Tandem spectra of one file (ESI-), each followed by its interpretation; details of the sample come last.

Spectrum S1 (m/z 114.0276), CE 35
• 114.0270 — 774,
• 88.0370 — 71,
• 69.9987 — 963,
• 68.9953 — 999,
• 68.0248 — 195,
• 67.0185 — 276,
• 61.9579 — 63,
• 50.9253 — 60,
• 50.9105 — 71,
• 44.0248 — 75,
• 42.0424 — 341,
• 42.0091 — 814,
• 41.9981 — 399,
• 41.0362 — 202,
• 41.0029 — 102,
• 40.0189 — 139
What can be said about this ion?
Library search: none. Formula: undetermined. Retention time: 9.3 min.

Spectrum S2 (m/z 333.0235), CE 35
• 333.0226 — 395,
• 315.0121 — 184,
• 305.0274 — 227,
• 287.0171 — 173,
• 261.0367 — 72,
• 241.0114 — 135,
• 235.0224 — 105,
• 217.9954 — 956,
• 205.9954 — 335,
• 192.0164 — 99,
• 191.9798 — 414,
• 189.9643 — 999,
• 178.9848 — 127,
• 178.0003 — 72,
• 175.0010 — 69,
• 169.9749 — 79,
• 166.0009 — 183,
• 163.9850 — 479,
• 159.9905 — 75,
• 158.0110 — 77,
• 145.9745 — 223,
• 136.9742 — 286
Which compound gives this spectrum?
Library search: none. Formula: undetermined. Neutral losses: H2O to 315.0121, CO to 305.0274, CH2O2 to 287.0171. Retention time: 9.4 min.

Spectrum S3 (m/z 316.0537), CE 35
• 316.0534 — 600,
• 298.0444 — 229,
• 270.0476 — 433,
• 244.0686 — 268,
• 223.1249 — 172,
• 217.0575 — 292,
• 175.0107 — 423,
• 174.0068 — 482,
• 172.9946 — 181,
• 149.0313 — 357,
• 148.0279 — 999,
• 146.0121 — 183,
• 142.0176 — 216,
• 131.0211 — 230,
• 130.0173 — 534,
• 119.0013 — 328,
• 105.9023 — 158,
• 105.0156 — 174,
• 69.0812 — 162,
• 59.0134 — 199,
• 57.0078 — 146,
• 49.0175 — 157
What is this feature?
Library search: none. Formula: undetermined. Neutral losses: CH2O2 to 270.0476. Small ions: 59.0134 C2H3O2-. Retention time: 9.4 min.

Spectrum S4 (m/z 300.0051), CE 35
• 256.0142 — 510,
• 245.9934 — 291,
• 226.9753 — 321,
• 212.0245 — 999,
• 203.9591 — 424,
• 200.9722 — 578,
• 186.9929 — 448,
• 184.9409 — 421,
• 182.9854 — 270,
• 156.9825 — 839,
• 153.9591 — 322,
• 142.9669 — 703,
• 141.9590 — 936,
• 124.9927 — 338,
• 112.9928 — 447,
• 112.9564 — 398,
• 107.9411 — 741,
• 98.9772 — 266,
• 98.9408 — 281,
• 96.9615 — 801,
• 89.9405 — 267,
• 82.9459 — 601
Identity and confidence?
Likely inorganic or metal-containing ion. Retention time: 9.3 min.

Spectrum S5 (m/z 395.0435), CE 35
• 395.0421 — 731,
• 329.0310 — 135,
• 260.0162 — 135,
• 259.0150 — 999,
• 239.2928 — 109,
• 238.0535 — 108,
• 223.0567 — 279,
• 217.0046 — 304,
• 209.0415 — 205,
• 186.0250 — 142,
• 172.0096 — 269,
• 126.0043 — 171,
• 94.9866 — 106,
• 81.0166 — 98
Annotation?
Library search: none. Formula: undetermined. Retention time: 9.4 min.

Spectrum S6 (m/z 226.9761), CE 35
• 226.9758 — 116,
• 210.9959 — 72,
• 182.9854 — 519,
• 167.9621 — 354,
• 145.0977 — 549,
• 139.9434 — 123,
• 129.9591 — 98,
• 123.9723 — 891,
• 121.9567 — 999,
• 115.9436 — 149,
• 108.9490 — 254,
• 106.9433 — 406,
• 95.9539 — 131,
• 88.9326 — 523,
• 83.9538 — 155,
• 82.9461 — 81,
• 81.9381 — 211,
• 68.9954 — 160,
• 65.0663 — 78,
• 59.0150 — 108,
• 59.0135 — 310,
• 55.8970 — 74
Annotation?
Likely inorganic or metal-containing ion. Retention time: 9.3 min.

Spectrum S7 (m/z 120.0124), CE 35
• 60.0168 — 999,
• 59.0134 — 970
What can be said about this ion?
Composition C3H6NO2S-; not identified further. Much of the strong signal is not assigned to this ion. Retention time: 9.4 min.

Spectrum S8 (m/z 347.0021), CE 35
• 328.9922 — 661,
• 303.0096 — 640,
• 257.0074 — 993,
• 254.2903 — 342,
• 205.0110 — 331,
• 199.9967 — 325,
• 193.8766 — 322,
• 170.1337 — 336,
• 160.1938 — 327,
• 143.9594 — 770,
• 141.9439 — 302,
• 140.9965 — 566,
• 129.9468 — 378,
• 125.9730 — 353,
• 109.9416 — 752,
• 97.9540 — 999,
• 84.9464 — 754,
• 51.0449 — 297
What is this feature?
Likely inorganic or metal-containing ion. A better scan would help confirm this. Retention time: 9.3 min.

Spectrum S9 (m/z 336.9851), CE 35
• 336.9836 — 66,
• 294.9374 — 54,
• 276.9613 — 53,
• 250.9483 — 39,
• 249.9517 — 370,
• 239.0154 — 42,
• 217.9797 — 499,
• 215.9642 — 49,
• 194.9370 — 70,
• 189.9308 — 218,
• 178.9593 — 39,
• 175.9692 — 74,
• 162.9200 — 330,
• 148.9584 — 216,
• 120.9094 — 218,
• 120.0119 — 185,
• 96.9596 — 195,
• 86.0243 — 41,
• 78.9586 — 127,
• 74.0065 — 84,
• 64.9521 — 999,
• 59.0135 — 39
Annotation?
Likely inorganic or metal-containing ion. Retention time: 9.4 min.

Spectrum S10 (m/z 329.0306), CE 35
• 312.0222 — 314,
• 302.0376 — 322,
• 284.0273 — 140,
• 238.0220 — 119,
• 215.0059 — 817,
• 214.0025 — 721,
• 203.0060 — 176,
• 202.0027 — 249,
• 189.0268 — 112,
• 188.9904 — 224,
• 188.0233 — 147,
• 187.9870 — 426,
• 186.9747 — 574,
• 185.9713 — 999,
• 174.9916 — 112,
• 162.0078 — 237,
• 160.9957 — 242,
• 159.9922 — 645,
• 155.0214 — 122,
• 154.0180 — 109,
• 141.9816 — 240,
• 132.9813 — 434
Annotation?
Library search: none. Candidate ion formulas, none certain: C8H15N2O8P2- 0.09. Retention time: 9.4 min.

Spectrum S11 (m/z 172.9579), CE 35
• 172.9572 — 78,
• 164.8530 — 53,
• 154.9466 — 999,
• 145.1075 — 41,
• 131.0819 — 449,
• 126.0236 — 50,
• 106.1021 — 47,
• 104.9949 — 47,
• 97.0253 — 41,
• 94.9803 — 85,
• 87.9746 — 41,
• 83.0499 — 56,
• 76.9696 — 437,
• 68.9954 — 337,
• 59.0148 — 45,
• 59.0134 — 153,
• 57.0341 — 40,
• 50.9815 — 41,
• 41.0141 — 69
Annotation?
Likely inorganic or metal-containing ion. Retention time: 9.5 min.

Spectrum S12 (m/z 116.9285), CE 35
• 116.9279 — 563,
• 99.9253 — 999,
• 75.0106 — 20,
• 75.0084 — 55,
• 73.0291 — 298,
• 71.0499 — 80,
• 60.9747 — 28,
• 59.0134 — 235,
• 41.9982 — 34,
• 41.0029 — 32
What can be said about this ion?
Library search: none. Formula: undetermined. Retention time: 9.5 min.

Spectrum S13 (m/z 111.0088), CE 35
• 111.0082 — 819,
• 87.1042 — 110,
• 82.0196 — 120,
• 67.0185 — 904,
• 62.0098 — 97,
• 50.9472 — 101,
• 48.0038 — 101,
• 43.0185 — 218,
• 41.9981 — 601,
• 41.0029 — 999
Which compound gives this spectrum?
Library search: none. Formula: undetermined. Neutral losses: CO2 to 67.0185. Small ions: 67.0185 C4H3O-, 41.0029 C2HO-. Retention time: 9.3 min.

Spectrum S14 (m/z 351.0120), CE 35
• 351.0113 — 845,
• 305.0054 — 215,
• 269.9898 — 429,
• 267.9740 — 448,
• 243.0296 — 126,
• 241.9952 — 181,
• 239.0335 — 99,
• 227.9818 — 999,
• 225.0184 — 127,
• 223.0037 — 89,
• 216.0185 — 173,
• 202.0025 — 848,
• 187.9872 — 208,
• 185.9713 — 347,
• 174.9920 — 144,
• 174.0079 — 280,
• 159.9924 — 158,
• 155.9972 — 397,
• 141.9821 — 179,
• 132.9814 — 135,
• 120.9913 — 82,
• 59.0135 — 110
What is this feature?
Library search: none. Formula: undetermined. Neutral losses: CH2O2 to 305.0054. Small ions: 59.0135 C2H3O2-. Retention time: 9.4 min.

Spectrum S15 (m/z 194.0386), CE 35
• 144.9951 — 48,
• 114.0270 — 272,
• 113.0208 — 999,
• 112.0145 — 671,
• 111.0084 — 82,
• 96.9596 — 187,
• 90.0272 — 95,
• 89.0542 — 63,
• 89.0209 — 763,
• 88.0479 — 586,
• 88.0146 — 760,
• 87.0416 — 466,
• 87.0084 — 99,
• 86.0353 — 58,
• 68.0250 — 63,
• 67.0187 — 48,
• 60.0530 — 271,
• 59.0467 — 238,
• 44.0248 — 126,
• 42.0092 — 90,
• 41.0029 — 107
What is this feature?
Probably not a sample metabolite as such: magnesium adduct ion, MgC3H10N2O6-. Retention time: 9.3 min.

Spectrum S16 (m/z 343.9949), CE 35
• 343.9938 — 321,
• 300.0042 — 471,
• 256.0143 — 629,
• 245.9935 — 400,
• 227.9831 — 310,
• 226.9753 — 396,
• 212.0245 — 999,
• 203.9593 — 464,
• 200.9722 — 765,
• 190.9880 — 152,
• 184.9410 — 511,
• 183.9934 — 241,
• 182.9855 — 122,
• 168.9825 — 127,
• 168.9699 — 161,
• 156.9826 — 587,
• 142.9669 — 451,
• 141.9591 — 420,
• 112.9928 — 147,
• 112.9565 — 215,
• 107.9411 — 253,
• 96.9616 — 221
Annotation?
Likely inorganic or metal-containing ion. Retention time: 9.3 min.

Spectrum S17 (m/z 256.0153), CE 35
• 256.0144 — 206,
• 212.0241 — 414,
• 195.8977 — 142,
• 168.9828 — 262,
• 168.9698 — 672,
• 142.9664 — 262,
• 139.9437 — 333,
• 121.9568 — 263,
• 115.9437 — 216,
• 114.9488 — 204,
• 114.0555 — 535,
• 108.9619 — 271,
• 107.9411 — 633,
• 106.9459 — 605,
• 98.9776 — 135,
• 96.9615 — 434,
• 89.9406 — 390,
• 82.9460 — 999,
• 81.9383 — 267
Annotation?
Likely inorganic or metal-containing ion. Retention time: 9.3 min.

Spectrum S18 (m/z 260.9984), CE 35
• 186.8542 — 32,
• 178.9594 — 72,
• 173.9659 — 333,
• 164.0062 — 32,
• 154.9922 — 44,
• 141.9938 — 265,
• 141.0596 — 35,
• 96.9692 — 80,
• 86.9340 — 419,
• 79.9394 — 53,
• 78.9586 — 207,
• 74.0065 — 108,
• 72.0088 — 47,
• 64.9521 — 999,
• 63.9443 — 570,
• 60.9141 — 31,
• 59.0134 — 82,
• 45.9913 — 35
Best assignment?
[M+Na-2H]- of C6H12N2O4S2, probably Cystine, NC(CSSCC(N)C(=O)O)C(=O)O. Likely class: Carboxylic acids and derivatives. Another ion of the same compound would help confirm this. Retention time: 9.4 min.
Peak assignments: 59.0134 C2H3O2- acetate or sugar cross-ring ion | 64.9521 HS2- (C6H9N2NaO4 lost) | 72.0088 C2H2NO2- (C4H8NNaO2S2 lost) | 74.0065 C2H4NS- (C4H6NNaO4S lost) | 86.9340 NaS2- (C6H10N2O4 lost) | 141.9938 C3H5NNaO2S- (C3H5NO2S lost) | 154.9922 C5H3N2O2S- (CH7NaO2S lost) | 173.9659 C3H5NNaO2S2- (C3H5NO2 lost)

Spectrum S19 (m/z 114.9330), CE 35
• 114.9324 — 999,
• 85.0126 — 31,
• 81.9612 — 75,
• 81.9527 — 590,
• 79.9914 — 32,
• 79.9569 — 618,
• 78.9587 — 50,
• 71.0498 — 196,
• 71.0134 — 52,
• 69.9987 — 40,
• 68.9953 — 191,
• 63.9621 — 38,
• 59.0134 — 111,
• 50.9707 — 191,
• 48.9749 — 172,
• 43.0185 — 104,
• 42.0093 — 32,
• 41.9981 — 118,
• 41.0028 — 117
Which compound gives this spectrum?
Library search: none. Formula: undetermined. Retention time: 9.3 min.

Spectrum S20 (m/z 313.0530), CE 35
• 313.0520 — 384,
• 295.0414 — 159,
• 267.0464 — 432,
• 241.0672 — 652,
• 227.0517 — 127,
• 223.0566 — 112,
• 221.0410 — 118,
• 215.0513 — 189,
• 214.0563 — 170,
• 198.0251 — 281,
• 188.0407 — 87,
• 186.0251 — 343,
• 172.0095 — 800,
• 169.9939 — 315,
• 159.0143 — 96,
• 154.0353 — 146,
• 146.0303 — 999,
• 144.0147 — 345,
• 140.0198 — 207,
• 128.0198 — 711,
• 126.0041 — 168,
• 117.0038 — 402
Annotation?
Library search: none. Formula: undetermined. Neutral losses: H2O to 295.0414, CH2O2 to 267.0464, C3H2O3 to 227.0517. Retention time: 9.3 min.

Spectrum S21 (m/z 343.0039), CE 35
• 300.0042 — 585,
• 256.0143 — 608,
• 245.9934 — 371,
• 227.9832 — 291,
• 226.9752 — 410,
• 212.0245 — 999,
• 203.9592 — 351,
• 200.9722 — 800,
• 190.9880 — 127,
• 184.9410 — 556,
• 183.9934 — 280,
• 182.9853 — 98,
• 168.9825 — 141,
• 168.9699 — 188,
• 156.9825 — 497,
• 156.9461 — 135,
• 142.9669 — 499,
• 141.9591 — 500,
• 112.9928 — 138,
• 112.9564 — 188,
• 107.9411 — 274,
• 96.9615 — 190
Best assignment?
Likely inorganic or metal-containing ion. Retention time: 9.2 min.

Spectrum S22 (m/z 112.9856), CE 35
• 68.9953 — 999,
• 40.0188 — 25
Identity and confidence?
[M-H]- of C2HF3O2, probably Trifluoroacetic acid, O=C(O)C(F)(F)F. Likely class: Carboxylic acids and derivatives. Retention time: 9.5 min.
Candidates for C2HF3O2 [M-H]-, with the chance of each: Trifluoroacetic acid, O=C(O)C(F)(F)F, p=0.75 | not listed, p=0.25
Peak assignments: 68.9953 CF3- (CO2 lost)

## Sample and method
Organism or sample type: Homo sapiens
Acquired on: Thermo Orbitrap Fusion Lumos Tribrid
Preparation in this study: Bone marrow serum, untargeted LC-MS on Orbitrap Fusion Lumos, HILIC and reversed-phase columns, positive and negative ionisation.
Material: bone marrow serum
Method: HILIC negative
Time: day 28 after CAR T infusion
Clinical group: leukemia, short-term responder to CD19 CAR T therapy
Treatment: CD19 CAR T cell therapy
Data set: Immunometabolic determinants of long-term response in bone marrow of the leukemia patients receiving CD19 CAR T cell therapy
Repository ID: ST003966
